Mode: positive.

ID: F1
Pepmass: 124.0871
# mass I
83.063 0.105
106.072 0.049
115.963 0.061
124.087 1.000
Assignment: Best ion formula, uncertain: C6H10N3+. Observed at 11.5 min.

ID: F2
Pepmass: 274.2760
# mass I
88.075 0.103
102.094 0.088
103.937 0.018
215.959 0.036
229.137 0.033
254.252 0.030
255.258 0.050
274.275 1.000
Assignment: Best ion formula, uncertain: C16H36NO2+. Observed at 11.6 min.

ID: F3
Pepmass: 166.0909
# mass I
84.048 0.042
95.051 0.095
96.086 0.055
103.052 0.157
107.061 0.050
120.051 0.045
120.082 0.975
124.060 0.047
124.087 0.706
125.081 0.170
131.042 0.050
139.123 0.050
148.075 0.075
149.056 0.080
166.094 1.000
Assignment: No confident formula. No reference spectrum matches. Observed at 11.7 min.

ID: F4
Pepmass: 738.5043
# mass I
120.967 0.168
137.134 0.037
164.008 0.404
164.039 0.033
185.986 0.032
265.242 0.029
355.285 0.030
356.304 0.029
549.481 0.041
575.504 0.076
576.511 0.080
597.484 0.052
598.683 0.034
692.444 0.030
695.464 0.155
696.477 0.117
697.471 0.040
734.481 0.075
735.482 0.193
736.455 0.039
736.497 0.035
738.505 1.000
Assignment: Neutral losses: C2H8NO4P to 597.484. Peaks explained: 695.464 C37H69NaO8P+, 355.285 C21H39O4+, 164.008 C2H8NNaO4P+. Probably PE 34:2, C39H74NO8P, as [M+Na]+. Estimated probability 0.75. Observed at 11.7 min.

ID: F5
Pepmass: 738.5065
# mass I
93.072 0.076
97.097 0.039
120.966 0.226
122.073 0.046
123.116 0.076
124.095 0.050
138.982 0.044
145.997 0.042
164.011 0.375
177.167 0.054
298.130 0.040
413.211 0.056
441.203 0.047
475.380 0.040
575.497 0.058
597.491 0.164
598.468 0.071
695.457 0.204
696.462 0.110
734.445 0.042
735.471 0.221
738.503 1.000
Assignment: Probably PE 34:2, C39H74NO8P, as [M+Na]+. Estimated probability 0.75. Observed at 11.7 min.

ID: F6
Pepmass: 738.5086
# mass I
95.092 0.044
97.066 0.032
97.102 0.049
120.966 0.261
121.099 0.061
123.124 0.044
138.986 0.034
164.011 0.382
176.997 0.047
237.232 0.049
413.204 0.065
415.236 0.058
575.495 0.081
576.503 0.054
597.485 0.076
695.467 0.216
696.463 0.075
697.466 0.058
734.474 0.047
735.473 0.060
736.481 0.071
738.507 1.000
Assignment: Neutral losses: C3H6 to 696.463, C2H8NO4P to 597.485. Probably PE 34:2, C39H74NO8P, as [M+Na]+. Estimated probability 0.75. Observed at 11.8 min.

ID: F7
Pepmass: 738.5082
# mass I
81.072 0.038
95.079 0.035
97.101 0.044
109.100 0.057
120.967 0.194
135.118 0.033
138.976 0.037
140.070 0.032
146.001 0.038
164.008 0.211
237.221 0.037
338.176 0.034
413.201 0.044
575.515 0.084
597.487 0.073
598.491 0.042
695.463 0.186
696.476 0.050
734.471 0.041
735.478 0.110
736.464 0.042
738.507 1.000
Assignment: Neutral losses: C2H8NO4P to 597.487. Peaks explained: 695.463 C37H69NaO8P+, 575.515 C34H72O4P+, 164.008 C2H8NNaO4P+, 97.101 C7H13+. Best ion formula, uncertain: C39H74NNaO8P+. Class: Glycerophospholipids. Estimated probability 0.58. Observed at 11.8 min.

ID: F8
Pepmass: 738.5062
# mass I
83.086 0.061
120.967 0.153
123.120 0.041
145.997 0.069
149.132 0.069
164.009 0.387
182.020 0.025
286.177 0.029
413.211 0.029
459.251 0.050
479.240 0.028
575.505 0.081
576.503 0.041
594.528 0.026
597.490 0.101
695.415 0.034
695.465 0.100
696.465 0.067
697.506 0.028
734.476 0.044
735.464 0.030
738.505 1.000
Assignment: Fragments: 695.465 C37H69NaO8P+, 164.009 C2H8NNaO4P+, 149.132 C11H17+, 145.997 C2H6NNaO3P+. C39H74NNaO8P+; most likely C39H74NO8P as [M+Na]+. No structure assigned. Class: Glycerophospholipids. Estimated probability 0.94. Observed at 11.8 min.

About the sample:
Source: Escherichia coli
Mass spectrometer: maXis 4G
Preparation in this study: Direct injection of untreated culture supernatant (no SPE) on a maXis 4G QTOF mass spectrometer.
Material: culture supernatant
Setting: American Gut bloom isolates
Extract: untreated, no SPE
Method: direct injection, maXis 4G
Title: AMG Bloom Attack untreated supernatant
MassIVE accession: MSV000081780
